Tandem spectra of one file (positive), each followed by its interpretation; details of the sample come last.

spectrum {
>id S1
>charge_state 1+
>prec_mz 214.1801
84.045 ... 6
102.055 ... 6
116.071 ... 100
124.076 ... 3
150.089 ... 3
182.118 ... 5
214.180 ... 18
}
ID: Tentatively 1-heptan-2-ylpyrrolidine-2-carboxylic acid, CCCCCC(C)N1CCCC1C(=O)O (C12H23NO2, [M+H]+). Estimated probability 0.56. Elutes at 321 s.
Ranked candidates for C12H23NO2 [M+H]+: 1-heptan-2-ylpyrrolidine-2-carboxylic acid, CCCCCC(C)N1CCCC1C(=O)O (56%) | not listed (44%)
Peaks: m/z 84.045 C4H6NO+ | m/z 102.055 C4H8NO2+ | m/z 116.071 C5H10NO2+ (C7H14 lost) | m/z 214.180 C12H24NO2+ (precursor)

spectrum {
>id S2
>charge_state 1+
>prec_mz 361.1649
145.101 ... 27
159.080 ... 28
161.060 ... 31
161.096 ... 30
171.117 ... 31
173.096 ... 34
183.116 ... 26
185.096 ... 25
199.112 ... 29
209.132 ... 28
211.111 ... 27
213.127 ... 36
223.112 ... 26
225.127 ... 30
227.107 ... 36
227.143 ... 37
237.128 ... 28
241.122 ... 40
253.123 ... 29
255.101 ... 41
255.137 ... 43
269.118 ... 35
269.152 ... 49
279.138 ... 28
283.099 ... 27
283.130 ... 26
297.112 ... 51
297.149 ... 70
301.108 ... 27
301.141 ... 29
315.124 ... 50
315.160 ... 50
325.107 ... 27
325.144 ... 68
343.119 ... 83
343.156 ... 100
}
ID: Mass differences fit 2 H2O to 325.144, CH2O2 to 315.160, C2H6O to 315.124, CH2O2 + H2O to 297.149. By mass alone: 171.117 C13H15+, 145.101 C11H13+. Elutes at 322 s.

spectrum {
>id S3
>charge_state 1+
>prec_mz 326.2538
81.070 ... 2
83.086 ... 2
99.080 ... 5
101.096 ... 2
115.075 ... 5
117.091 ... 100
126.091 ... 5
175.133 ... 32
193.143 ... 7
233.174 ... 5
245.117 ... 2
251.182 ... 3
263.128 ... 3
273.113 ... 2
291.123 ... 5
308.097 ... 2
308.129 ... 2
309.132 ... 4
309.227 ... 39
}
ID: Tentatively PPG (5), CC(O)COC(C)COC(C)COC(C)COC(C)CO or a related isomer (C15H32O6, [M+NH4]+). Class: Organooxygen compounds. Estimated probability 0.55. Elutes at 329 s.
Ranked candidates for C15H32O6 [M+NH4]+: PPG (5), CC(O)COC(C)COC(C)COC(C)COC(C)CO (33%) | OCCCOCCCOCCCOCCCOCCCO (22%) | CC(O)COCC(C)OCC(C)OCC(C)OCC(C)O (in silico) (6%) | CC(O)COC(C)COCC(C)OCC(C)OCC(C)O (4%) | CC(O)COCC(C)OC(C)COCC(C)OC(C)CO (3%) | not listed (32%)
Peaks: m/z 99.080 C6H11O+ | m/z 115.075 C6H11O2+ | m/z 117.091 C6H13O2+ | m/z 175.133 C9H19O3+ | m/z 193.143 C9H21O4+ | m/z 233.174 C12H25O4+ (C3H11NO2 lost) | m/z 309.227 C15H33O6+ (NH3 lost)

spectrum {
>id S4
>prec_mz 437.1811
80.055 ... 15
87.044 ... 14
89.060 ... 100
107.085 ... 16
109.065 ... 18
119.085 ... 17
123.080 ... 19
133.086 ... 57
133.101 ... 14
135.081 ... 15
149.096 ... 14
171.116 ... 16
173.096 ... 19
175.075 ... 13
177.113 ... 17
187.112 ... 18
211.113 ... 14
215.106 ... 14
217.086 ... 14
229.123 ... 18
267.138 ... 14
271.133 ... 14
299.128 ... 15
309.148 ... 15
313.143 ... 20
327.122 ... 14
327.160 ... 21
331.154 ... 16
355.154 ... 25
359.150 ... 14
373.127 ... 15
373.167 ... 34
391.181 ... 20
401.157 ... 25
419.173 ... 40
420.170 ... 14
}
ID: Best ion formula, uncertain: C22H29O9+. Estimated probability 0.65. Elutes at 320 s.
Peaks: m/z 87.044 C4H7O2+ | m/z 89.060 C4H9O2+ | m/z 107.085 C8H11+ | m/z 109.065 C7H9O+ | m/z 119.085 C9H11+ | m/z 149.096 C10H13O+ | m/z 171.116 C13H15+ | m/z 173.096 C12H13O+ | m/z 175.075 C11H11O2+ | m/z 177.113 C8H17O4+ | m/z 187.112 C13H15O+ | m/z 211.113 C15H15O+ | m/z 215.106 C14H15O2+ | m/z 217.086 C13H13O3+ | m/z 229.123 C15H17O2+ | m/z 267.138 C18H19O2+ | m/z 271.133 C17H19O3+ | m/z 299.128 C18H19O4+ | m/z 309.148 C20H21O3+ | m/z 313.143 C19H21O4+ | m/z 327.122 C19H19O5+ | m/z 327.160 C20H23O4+ | m/z 331.154 C19H23O5+ | m/z 355.154 C21H23O5+ (CH6O4 lost) | m/z 373.127 C20H21O7+ (C2H8O2 lost)

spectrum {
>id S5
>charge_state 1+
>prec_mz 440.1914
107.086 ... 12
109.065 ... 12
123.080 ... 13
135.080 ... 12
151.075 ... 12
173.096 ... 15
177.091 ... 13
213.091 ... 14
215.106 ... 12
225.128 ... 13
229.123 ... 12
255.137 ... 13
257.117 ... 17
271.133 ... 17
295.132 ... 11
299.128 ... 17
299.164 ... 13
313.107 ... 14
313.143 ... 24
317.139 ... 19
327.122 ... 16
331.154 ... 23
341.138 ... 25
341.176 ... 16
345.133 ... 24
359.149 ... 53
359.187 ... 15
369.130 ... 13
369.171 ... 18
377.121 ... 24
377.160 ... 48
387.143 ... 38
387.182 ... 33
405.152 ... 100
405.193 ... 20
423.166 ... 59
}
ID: C21H30NO9+; most likely C21H26O9 as [M+NH4]+. No structure assigned. Estimated probability 0.95. Elutes at 324 s.
Peaks: m/z 107.086 C8H11+ | m/z 109.065 C7H9O+ | m/z 151.075 C9H11O2+ | m/z 173.096 C12H13O+ | m/z 177.091 C11H13O2+ | m/z 213.091 C14H13O2+ | m/z 215.106 C14H15O2+ | m/z 225.128 C16H17O+ | m/z 229.123 C15H17O2+ | m/z 255.137 C17H19O2+ | m/z 257.117 C16H17O3+ | m/z 271.133 C17H19O3+ | m/z 295.132 C19H19O3+ | m/z 299.128 C18H19O4+ | m/z 299.164 C19H23O3+ | m/z 313.107 C18H17O5+ | m/z 313.143 C19H21O4+ | m/z 317.139 C18H21O5+ | m/z 327.122 C19H19O5+ | m/z 331.154 C19H23O5+ | m/z 341.138 C20H21O5+ (CH9NO4 lost) | m/z 345.133 C19H21O6+ (C2H9NO3 lost) | m/z 359.149 C20H23O6+ (CH7NO3 lost) | m/z 377.160 C20H25O7+ (CH5NO2 lost) | m/z 387.143 C21H23O7+ (2 H2O + NH3 lost) | m/z 423.166 C21H27O9+ (NH3 lost)

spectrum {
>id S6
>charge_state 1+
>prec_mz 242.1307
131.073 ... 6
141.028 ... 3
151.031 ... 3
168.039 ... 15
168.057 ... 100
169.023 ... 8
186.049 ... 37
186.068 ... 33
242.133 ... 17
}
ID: Tentatively threo-Dihydrobupropion, CC(NC(C)(C)C)C(O)c1cccc(Cl)c1 (C13H20ClNO, [M+H]+). Estimated probability 0.69. Elutes at 331 s.
Ranked candidates for C13H20ClNO [M+H]+: threo-Dihydrobupropion, CC(NC(C)(C)C)C(O)c1cccc(Cl)c1 (69%) | not listed (31%)
Peaks: m/z 168.057 C9H11ClN+ (C4H10O lost) | m/z 186.068 C9H13ClNO+ (C4H8 lost) | m/z 242.133 C13H21ClNO+ (precursor)

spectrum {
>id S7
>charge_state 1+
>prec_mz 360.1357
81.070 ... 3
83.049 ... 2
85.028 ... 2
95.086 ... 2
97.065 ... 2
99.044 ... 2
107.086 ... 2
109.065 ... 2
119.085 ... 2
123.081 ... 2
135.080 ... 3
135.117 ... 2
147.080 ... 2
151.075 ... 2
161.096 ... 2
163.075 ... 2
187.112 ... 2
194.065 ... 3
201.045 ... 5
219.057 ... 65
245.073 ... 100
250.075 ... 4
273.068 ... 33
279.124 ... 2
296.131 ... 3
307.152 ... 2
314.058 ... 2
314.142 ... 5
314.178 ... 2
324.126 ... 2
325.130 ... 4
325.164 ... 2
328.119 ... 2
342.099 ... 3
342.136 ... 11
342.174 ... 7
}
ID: Ranked ion formulas (unconfirmed): C19H23NO4P+ (73% of fragment height); C18H19FN3O4+ (74% of fragment height). Elutes at 333 s.

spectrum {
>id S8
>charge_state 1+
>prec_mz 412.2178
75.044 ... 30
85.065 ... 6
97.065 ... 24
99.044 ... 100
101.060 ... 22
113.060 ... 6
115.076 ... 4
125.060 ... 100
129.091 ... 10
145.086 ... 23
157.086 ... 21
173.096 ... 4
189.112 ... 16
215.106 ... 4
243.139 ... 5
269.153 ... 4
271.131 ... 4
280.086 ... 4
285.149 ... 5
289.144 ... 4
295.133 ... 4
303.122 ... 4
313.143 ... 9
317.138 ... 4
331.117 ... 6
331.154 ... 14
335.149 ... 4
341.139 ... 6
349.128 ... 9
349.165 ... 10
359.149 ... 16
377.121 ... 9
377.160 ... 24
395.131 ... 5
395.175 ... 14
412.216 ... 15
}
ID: Ranked ion formulas (unconfirmed): C17H34NO10+ (65% of fragment height). Top candidate: [M+NH4]+ of C17H30O10. Assuming C17H34NO10+: assigned ions: 215.106 C14H15O2+, 189.112 C9H17O4+, 157.086 C8H13O3+, 145.086 C7H13O3+, 129.091 C7H13O2+, 125.060 C7H9O2+, 113.060 C6H9O2+, 101.060 C5H9O2+, 99.044 C5H7O2+, 97.065 C6H9O+, 85.065 C5H9O+, 75.044 C3H7O2+. Elutes at 319 s.

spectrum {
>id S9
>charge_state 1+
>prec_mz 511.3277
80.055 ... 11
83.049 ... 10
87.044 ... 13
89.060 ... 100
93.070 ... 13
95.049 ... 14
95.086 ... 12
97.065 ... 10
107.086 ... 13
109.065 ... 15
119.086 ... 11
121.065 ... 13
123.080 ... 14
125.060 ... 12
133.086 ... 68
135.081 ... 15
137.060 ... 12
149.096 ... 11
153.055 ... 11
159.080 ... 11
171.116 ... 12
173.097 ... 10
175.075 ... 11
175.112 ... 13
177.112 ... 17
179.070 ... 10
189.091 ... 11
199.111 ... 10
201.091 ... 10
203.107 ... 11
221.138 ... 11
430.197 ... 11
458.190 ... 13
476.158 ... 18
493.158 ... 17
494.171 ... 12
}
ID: Ranked ion formulas (unconfirmed): C28H47O8+ (82% of fragment height). By mass alone: 171.116 C13H15+, 153.055 C8H9O3+, 149.096 C10H13O+, 137.060 C8H9O2+, 125.060 C7H9O2+, 121.065 C8H9O+, 119.086 C9H11+, 109.065 C7H9O+, 107.086 C8H11+, 97.065 C6H9O+, 95.086 C7H11+, 95.049 C6H7O+, 93.070 C7H9+, 89.060 C4H9O2+, 87.044 C4H7O2+, 83.049 C5H7O+. Elutes at 335 s.

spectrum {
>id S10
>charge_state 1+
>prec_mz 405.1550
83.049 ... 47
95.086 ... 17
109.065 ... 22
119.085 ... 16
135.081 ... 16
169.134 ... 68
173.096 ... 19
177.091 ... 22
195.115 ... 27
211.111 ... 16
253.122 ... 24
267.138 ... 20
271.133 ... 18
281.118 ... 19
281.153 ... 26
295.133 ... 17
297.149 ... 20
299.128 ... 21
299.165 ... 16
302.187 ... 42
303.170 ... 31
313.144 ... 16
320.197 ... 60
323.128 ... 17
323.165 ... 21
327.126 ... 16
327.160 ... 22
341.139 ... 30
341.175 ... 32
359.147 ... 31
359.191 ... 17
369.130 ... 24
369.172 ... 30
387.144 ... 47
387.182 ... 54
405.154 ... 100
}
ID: Best ion formula, uncertain: C21H25O8+. The call may need more than this one scan. Estimated probability 0.64. Elutes at 334 s.
Peaks: m/z 83.049 C5H7O+ | m/z 95.086 C7H11+ | m/z 109.065 C7H9O+ | m/z 119.085 C9H11+ | m/z 173.096 C12H13O+ | m/z 177.091 C11H13O2+ | m/z 211.111 C15H15O+ | m/z 253.122 C17H17O2+ | m/z 267.138 C18H19O2+ | m/z 271.133 C17H19O3+ | m/z 281.118 C18H17O3+ | m/z 281.153 C19H21O2+ | m/z 295.133 C19H19O3+ | m/z 297.149 C19H21O3+ | m/z 299.128 C18H19O4+ | m/z 299.165 C19H23O3+ | m/z 313.144 C19H21O4+ (C2H4O4 lost) | m/z 323.128 C20H19O4+ (CH6O4 lost) | m/z 327.160 C20H23O4+ (CH2O4 lost) | m/z 341.139 C20H21O5+ (CH2O2 + H2O lost) | m/z 387.144 C21H23O7+ (H2O lost) | m/z 405.154 C21H25O8+ (precursor)

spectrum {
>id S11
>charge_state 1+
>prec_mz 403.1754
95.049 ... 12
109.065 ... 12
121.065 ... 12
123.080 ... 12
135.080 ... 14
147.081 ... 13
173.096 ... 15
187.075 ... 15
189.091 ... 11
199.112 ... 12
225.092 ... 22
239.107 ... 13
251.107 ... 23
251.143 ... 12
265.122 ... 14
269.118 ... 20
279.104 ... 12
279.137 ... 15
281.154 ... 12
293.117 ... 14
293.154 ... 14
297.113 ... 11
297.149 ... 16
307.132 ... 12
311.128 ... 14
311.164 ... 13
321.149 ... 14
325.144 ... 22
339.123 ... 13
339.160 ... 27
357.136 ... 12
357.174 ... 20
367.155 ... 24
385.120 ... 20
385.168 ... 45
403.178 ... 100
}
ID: Mass differences fit 2 H2O to 367.155, CH2O2 + H2O to 339.160. By mass alone: 121.065 C8H9O+, 109.065 C7H9O+, 95.049 C6H7O+. Elutes at 335 s.

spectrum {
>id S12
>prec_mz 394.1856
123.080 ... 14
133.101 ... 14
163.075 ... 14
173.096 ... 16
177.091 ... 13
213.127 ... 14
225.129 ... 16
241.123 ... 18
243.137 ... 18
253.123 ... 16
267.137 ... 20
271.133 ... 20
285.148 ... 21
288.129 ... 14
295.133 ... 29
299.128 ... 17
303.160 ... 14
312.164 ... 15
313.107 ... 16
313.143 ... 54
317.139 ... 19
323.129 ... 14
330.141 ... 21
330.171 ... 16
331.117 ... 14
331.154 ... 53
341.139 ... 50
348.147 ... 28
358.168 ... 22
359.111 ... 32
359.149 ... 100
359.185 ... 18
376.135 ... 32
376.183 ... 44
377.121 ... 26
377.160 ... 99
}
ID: Ranked ion formulas (unconfirmed): C20H28NO7+ (60% of fragment height). Mass differences fit NH3 to 377.160, H2O + NH3 to 359.149. Elutes at 317 s.

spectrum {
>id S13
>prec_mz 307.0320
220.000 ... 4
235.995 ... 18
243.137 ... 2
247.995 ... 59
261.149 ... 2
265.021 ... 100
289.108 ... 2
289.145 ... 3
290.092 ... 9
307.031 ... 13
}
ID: Best ion formula, uncertain: C12H11N4O2S2+. Estimated probability 0.54. Elutes at 326 s.
Peaks: m/z 235.995 C9H6N3OS2+ (C3H5NO lost) | m/z 247.995 C10H6N3OS2+ (C2H5NO lost) | m/z 265.021 C10H9N4OS2+ (C2H2O lost) | m/z 307.031 C12H11N4O2S2+ (precursor)

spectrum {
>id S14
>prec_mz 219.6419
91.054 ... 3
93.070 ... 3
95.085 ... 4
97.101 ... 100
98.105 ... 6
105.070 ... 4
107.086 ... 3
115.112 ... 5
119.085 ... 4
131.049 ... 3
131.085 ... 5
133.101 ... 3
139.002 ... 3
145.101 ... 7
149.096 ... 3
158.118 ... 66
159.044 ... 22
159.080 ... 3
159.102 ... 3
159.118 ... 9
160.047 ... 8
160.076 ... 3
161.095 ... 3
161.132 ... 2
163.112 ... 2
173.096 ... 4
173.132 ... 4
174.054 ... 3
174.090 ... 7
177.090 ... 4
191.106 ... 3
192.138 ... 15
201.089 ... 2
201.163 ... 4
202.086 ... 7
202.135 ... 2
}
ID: Not annotated. Elutes at 321 s.

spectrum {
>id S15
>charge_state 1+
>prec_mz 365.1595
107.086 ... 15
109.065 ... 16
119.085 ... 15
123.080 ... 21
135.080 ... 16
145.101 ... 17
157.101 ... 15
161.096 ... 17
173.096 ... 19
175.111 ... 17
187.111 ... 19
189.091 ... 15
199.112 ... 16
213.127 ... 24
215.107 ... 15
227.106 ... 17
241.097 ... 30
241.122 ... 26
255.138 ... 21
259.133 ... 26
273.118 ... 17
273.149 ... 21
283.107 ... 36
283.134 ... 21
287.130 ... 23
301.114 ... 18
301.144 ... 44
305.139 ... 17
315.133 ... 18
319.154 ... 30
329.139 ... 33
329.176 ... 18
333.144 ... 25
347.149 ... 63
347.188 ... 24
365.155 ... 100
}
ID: Mass differences fit H2O to 347.149, 2 H2O to 329.139, CH2O2 to 319.154, CH2O2 + H2O to 301.144. By mass alone: 157.101 C12H13+, 145.101 C11H13+, 119.085 C9H11+, 109.065 C7H9O+, 107.086 C8H11+. Elutes at 322 s.

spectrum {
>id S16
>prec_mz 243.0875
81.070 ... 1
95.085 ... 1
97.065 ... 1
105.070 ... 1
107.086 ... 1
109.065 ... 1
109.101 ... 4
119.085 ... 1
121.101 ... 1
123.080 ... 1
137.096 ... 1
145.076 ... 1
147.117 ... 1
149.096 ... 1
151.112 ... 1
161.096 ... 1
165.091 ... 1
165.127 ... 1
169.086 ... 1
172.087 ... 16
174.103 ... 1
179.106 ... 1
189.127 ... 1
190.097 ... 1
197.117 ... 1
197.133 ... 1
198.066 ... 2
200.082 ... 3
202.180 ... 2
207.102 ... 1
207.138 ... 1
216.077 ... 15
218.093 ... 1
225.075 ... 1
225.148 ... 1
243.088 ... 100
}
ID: Likely lumichrome, Cc1cc2nc3[nH]c(=O)[nH]c(=O)c3nc2cc1C (C12H10N4O2, [M+H]+). Estimated probability 0.90. Elutes at 320 s.
Ranked candidates for C12H10N4O2 [M+H]+: lumichrome, Cc1cc2nc3[nH]c(=O)[nH]c(=O)c3nc2cc1C (90%) | not listed (10%)
Peaks: m/z 119.085 C9H11+ | m/z 172.087 C10H10N3+ (C2HNO2 lost) | m/z 198.066 C11H8N3O+ (CH3NO lost) | m/z 200.082 C11H10N3O+ (HNCO lost) | m/z 216.077 C11H10N3O2+ (HCN lost) | m/z 243.088 C12H11N4O2+ (precursor)

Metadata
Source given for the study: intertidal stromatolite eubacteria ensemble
Instrument: Q Exactive
Preparation in this study: Water filtered, solid-phase extracted (PPL), eluted with methanol; reverse-phase C18 LC-MS on Q Exactive, positive electrospray.
Sample metadata: site: S4; material: pool water (dissolved organic matter); method: C18 reverse phase, positive ESI, Q Exactive; setting: stromatolite barrage pool
Project: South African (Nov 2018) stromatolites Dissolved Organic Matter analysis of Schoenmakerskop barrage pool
